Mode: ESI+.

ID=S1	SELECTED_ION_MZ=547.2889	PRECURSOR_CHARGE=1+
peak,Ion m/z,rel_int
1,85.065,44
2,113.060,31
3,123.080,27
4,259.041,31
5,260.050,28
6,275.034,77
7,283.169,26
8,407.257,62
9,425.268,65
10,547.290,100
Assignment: C30H43O9+; most likely C30H42O9 as [M+H]+. No structure assigned. This scan alone may not settle the call. RT = 4.6 min.
Annotated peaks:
- 547.290: precursor
- 425.268: C27H37O4+
- 407.257: C27H35O3+
- 283.169: C19H23O2+
- 123.080: C8H11O+
- 113.060: C6H9O2+
- 85.065: C5H9O+

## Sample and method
Organism or sample type: Alternaria
MS platform: Q Exactive
Study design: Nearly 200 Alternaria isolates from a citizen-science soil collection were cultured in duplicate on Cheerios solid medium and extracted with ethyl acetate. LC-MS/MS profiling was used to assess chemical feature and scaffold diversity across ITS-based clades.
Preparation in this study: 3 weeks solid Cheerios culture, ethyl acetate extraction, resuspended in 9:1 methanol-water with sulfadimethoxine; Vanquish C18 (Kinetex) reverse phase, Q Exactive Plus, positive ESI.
Extract: ethyl acetate
Material: fungal culture extract
Method: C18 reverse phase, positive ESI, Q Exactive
Time: 3 weeks
Data set: Chemical and Genetic Fungal Diversity
